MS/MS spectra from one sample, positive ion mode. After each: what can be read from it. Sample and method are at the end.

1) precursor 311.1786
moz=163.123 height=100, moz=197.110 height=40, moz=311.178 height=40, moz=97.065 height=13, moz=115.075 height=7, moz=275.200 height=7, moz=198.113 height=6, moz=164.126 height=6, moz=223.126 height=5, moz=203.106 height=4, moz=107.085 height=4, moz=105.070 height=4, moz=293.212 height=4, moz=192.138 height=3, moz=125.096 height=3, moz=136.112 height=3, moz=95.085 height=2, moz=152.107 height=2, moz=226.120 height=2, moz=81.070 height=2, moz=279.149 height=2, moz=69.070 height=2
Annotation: By mass alone: 163.123 C10H15N2+, 115.075 C6H11O2+, 97.065 C6H9O+. No confident formula. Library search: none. Retention time: 4.2 min.

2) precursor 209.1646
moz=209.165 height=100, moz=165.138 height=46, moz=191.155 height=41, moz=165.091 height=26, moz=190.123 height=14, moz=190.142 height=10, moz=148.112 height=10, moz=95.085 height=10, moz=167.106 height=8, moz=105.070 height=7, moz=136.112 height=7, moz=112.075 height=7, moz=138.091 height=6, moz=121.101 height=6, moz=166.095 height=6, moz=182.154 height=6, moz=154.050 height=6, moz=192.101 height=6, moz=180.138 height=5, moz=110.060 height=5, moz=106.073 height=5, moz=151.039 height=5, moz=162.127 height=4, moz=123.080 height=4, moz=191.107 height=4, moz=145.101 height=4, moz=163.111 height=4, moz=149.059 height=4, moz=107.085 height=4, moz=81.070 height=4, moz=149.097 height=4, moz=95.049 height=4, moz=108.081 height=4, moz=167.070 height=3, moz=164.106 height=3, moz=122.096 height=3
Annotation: Tentative composition C12H21N2O+. Retention time: 4.2 min.
Fragment ions: 209.165: C12H21N2O+ precursor; 191.155: C12H19N2+ (H2O lost); 182.154: C11H20NO+ (HCN lost); 180.138: C11H18NO+ (CH3N lost); 165.138: C10H17N2+ (C2H4O lost); 164.106: C10H14NO+ (C2H7N lost); 163.111: C11H15O+ (CH6N2 lost); 162.127: C11H16N+ (CH5NO lost); 149.097: C10H13O+ (C2H8N2 lost); 148.112: C10H14N+ (C2H7NO lost); 145.101: C11H13+ (CH8N2O lost); 138.091: C8H12NO+ (C4H9N lost); 136.112: C9H14N+ (C3H7NO lost); 123.080: C8H11O+ (C4H10N2 lost); 122.096: C8H12N+ (C4H9NO lost); 121.101: C9H13+ (C3H8N2O lost); 112.075: C6H10NO+ (C6H11N lost); 110.060: C6H8NO+ (C6H13N lost); 108.081: C7H10N+; 107.085: C8H11+; 105.070: C8H9+; 95.085: C7H11+; 95.049: C6H7O+; 81.070: C6H9+
Structure candidates for C12H20N2O [M+H]+, most likely first: 11-methyl-7,11-diazatricyclo[7.3.1.02,7]tridecan-6-one, CN1CC2CC(C1)C1CCCC(=O)N1C2 (0.14); something else (0.86)

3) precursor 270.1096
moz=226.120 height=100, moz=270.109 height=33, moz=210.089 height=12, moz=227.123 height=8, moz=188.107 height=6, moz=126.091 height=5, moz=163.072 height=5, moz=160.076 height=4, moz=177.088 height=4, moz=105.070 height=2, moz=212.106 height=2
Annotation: C14H17NNaO3+; most likely C14H17NO3 as [M+Na]+. No structure assigned. Retention time: 4.2 min.
Fragment ions: 270.109: C14H17NNaO3+ precursor; 226.120: C13H17NNaO+ (CO2 lost); 210.089: C12H13NNaO+ (C2H4O2 lost); 188.107: C12H14NO+ (C2H3NaO2 lost); 177.088: C9H14NaO2+ (C5H3NO lost); 163.072: C8H12NaO2+; 160.076: C10H10NO+; 126.091: C7H12NO+

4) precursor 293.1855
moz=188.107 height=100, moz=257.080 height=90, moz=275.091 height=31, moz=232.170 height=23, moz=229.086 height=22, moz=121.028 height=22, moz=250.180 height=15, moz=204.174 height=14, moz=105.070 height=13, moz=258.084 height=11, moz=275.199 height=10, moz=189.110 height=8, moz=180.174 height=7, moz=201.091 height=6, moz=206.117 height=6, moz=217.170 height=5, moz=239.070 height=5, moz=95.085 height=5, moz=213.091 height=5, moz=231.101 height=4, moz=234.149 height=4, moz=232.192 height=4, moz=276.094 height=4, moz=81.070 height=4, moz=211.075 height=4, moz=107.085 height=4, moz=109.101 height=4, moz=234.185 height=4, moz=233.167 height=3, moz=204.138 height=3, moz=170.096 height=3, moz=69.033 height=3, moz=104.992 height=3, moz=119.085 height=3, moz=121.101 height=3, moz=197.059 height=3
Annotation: Tentative composition C16H25N2O3+. This ion alone may not settle the call. Retention time: 4.2 min.
Fragment ions: 250.180: C15H24NO2+ (HNCO lost); 232.170: C15H22NO+ (CH3NO2 lost); 217.170: C14H21N2+ (C2H4O3 lost); 206.117: C12H16NO2+ (C4H9NO lost); 204.174: C14H22N+ (C2H3NO3 lost); 201.091: C13H13O2+ (C3H12N2O lost); 188.107: C12H14NO+; 180.174: C12H22N+; 121.028: C7H5O2+; 105.070: C8H9+; 95.085: C7H11+

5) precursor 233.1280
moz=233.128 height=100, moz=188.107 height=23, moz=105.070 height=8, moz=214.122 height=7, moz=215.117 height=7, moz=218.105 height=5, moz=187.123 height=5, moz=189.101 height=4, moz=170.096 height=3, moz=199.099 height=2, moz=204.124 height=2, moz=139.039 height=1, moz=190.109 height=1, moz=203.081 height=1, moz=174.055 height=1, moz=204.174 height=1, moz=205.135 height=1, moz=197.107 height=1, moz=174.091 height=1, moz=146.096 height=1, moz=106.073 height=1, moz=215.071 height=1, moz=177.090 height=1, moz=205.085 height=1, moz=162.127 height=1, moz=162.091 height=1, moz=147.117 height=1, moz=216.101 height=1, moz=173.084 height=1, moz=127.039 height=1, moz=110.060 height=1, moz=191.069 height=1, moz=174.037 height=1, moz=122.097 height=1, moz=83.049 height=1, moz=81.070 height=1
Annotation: C13H17N2O2+; most likely C13H16N2O2 as [M+H]+. No structure assigned. Retention time: 4.2 min.
Fragment ions: 233.128: C13H17N2O2+ precursor; 218.105: C12H14N2O2+•; 215.117: C13H15N2O+ (H2O lost); 203.081: C11H11N2O2+ (C2H6 lost); 197.107: C13H13N2+ (2 H2O lost); 188.107: C12H14NO+ (CH3NO lost); 187.123: C12H15N2+ (CH2O2 lost); 177.090: C11H13O2+ (C2H4N2 lost); 174.091: C11H12NO+ (C2H5NO lost); 174.055: C10H8NO2+ (C3H9N lost); 170.096: C12H12N+ (CH5NO2 lost); 146.096: C10H12N+ (C3H5NO2 lost); 105.070: C8H9+

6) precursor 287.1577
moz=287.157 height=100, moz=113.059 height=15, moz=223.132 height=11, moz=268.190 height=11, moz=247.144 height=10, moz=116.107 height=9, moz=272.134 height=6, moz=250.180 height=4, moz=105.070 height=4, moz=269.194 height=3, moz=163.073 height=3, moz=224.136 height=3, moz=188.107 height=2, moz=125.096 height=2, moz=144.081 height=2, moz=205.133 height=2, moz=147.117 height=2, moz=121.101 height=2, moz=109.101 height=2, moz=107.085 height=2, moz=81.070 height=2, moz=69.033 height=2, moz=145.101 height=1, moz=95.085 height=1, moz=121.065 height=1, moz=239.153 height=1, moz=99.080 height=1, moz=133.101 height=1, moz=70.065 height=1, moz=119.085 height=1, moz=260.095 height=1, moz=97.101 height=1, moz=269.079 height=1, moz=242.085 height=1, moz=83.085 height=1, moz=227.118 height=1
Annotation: By mass alone: 147.117 C11H15+, 145.101 C11H13+, 144.081 C10H10N+, 133.101 C10H13+, 121.101 C9H13+, 119.085 C9H11+, 116.107 C6H14NO+, 109.101 C8H13+, 107.085 C8H11+, 105.070 C8H9+, 99.080 C6H11O+, 97.101 C7H13+, 95.085 C7H11+, 83.085 C6H11+, 81.070 C6H9+, 70.065 C4H8N+, 69.033 C4H5O+. No confident formula. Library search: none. Retention time: 4.2 min.

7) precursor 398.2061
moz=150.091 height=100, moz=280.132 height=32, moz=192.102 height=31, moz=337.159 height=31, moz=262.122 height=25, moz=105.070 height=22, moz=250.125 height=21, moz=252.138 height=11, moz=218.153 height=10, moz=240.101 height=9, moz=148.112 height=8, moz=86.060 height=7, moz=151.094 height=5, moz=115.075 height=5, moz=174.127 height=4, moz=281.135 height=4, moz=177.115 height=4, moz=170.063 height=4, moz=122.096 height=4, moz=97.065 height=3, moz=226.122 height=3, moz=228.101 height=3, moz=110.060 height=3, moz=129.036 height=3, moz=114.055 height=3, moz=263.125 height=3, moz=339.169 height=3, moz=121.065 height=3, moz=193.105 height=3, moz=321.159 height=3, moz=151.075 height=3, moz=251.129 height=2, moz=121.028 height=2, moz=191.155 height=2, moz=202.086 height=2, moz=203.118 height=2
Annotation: Tentative composition C22H28N3O4+. Retention time: 4.3 min.
Fragment ions: 280.132: C18H18NO2+; 262.122: C18H16NO+; 252.138: C17H18NO+; 240.101: C15H14NO2+; 218.153: C14H20NO+; 192.102: C11H14NO2+; 174.127: C12H16N+; 150.091: C9H12NO+; 148.112: C10H14N+; 115.075: C6H11O2+; 105.070: C8H9+; 86.060: C4H8NO+

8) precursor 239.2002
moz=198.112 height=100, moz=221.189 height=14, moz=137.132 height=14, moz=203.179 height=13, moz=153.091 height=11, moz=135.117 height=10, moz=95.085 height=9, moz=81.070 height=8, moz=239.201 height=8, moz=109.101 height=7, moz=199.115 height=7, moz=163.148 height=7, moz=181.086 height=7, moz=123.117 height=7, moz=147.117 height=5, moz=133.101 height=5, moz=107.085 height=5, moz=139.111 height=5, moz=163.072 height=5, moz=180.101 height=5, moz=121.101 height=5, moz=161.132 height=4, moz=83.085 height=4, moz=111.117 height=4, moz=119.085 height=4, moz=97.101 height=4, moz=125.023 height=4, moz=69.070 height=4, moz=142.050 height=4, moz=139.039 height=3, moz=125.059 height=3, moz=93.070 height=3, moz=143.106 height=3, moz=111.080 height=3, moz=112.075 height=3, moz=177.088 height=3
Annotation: C15H27O2+; most likely C15H26O2 as [M+H]+. No structure assigned. Some main peaks are unassigned, so the spectrum may be mixed. Retention time: 4.3 min.

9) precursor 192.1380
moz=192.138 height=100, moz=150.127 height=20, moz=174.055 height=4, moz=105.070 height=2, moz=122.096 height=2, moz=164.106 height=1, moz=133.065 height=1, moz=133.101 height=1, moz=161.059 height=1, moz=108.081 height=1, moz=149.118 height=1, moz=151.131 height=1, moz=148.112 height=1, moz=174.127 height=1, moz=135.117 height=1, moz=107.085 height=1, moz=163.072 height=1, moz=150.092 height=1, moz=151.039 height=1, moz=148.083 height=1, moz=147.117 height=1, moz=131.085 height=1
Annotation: C12H18NO+; most likely C12H17NO as [M+H]+. No structure assigned. Retention time: 4.3 min.
Fragment ions: 192.138: C12H18NO+ precursor; 174.127: C12H16N+ (H2O lost); 164.106: C10H14NO+ (C2H4 lost); 150.127: C10H16N+ (C2H2O lost); 148.112: C10H14N+ (C2H4O lost); 135.117: C10H15+ (C2H3NO lost); 133.101: C10H13+ (C2H5NO lost); 133.065: C9H9O+ (C3H9N lost); 122.096: C8H12N+ (C4H6O lost); 108.081: C7H10N+ (C5H8O lost); 107.085: C8H11+ (C4H7NO lost); 105.070: C8H9+ (C4H9NO lost)
Structure candidates for C12H17NO [M+H]+, most likely first: N-(2,6-Diethylphenyl)acetamide, CCc1cccc(CC)c1NC(C)=O (0.12); something else (0.88)

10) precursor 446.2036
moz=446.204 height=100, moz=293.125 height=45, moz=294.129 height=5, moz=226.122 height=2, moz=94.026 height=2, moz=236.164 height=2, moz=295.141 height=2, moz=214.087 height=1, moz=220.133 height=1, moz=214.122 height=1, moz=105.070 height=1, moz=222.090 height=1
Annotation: Tentative formulas, best first: C19H33N3O7P+, score 0.11. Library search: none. Retention time: 4.4 min.

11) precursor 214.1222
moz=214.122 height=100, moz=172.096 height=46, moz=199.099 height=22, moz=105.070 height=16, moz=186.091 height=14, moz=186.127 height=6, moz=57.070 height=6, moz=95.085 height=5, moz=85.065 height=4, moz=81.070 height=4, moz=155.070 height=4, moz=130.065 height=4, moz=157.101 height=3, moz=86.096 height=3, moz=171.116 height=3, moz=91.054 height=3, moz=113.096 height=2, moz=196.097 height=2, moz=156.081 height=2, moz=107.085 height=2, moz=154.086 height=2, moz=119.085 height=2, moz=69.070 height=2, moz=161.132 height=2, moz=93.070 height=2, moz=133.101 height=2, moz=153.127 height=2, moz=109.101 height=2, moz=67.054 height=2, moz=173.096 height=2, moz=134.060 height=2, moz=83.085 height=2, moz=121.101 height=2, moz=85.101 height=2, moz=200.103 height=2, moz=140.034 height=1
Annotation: Tentative composition C14H16NO+. Retention time: 4.4 min.
Fragment ions: 214.122: C14H16NO+ precursor; 199.099: C13H13NO+•; 186.127: C13H16N+ (CO lost); 186.091: C12H12NO+ (C2H4 lost); 171.116: C13H15+ (HNCO lost); 157.101: C12H13+ (C2H3NO lost); 156.081: C11H10N+ (C3H6O lost); 130.065: C9H8N+ (C5H8O lost); 119.085: C9H11+ (C5H5NO lost); 107.085: C8H11+; 105.070: C8H9+; 95.085: C7H11+; 91.054: C7H7+; 85.065: C5H9O+; 81.070: C6H9+; 69.070: C5H9+; 57.070: C4H9+

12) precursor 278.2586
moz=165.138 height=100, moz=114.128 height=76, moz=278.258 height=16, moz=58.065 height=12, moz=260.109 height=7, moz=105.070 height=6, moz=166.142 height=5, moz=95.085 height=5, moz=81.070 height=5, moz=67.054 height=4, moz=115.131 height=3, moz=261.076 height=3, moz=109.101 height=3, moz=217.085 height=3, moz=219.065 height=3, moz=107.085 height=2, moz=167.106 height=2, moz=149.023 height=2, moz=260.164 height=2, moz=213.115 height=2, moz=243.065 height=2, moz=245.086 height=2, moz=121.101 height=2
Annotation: Tentative composition C17H32N3+. Retention time: 4.4 min.
Fragment ions: 278.258: C17H32N3+ precursor; 165.138: C10H17N2+; 114.128: C7H16N+; 105.070: C8H9+; 95.085: C7H11+; 81.070: C6H9+; 58.065: C3H8N+
Structure candidates for C17H31N3 [M+H]+, most likely first: N-cycloheptyl-1,4-diazaspiro[5.6]dodec-4-en-5-amine, C1CCCC(NC2=NCCNC23CCCCCC3)CC1 (0.21); CC1CCCCC12NCCN=C2NC1CCCCCC1 (0.12); CC1CCC2(CC1)NCCN=C2NC1CCCCCC1 (0.08); N-cycloheptyl-7,11-diazaspiro[5.6]dodec-11-en-12-amine, C1CCCC(NC2=NCCCNC23CCCCC3)CC1 (0.04); something else (0.55)

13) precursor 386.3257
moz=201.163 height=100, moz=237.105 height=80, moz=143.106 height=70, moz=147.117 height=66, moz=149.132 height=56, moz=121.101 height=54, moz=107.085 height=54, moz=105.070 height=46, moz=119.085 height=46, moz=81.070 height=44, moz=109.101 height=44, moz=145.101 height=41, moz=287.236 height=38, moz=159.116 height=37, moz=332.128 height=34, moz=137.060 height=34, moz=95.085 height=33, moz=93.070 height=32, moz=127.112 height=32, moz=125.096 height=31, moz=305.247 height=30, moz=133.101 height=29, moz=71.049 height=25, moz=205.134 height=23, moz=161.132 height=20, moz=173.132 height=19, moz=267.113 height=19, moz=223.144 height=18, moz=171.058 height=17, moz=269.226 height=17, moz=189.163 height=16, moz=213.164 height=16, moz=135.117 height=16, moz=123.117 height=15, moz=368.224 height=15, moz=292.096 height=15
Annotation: By mass alone: 173.132 C13H17+, 161.132 C12H17+, 159.116 C12H15+, 149.132 C11H17+, 147.117 C11H15+, 145.101 C11H13+, 143.106 C8H15O2+, 137.060 C8H9O2+, 135.117 C10H15+, 133.101 C10H13+, 127.112 C8H15O+, 125.096 C8H13O+, 123.117 C9H15+, 121.101 C9H13+, 119.085 C9H11+, 109.101 C8H13+, 107.085 C8H11+, 105.070 C8H9+, 95.085 C7H11+, 93.070 C7H9+, 81.070 C6H9+, 71.049 C4H7O+. No confident formula. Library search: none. Retention time: 4.4 min.

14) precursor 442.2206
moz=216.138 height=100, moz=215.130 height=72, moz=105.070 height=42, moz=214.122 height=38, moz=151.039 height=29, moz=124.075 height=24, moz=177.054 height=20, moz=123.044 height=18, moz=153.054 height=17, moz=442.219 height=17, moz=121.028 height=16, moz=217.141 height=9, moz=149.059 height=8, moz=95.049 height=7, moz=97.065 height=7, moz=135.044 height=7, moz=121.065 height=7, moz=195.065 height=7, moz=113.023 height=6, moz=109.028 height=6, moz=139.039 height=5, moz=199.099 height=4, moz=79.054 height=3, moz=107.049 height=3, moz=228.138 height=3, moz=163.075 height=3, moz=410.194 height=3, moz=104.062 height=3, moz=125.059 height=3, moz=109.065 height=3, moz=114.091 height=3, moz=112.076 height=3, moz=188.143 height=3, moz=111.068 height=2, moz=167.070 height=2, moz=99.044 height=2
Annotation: By mass alone: 153.054 C8H9O3+, 124.075 C7H10NO+, 123.044 C7H7O2+, 121.065 C8H9O+, 113.023 C5H5O3+, 109.028 C6H5O2+, 105.070 C8H9+, 97.065 C6H9O+, 95.049 C6H7O+. Tentative formulas, best first: C25H32NO6+, score 0.45. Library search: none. Retention time: 4.5 min.

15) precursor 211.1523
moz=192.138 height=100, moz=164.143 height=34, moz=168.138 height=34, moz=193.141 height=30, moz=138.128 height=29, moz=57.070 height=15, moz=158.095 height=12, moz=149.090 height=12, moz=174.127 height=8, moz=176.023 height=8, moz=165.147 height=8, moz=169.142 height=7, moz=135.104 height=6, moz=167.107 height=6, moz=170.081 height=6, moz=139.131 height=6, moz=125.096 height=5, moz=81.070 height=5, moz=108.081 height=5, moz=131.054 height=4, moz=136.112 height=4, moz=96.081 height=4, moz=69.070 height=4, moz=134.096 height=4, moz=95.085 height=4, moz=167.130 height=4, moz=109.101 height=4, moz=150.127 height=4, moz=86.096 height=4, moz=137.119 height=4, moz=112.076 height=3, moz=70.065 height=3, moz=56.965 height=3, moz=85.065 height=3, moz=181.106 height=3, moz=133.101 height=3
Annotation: By mass alone: 57.070 C4H9+. No confident formula. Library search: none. Retention time: 4.5 min.

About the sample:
Species: Alternaria
Mass spectrometer: Q Exactive
Study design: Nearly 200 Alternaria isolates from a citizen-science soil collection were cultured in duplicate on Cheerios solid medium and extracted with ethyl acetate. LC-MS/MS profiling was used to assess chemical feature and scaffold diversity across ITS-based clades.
Time: 3 weeks
Method: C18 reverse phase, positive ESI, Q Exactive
Material: fungal culture extract
Extract: ethyl acetate
Study: Chemical and Genetic Fungal Diversity
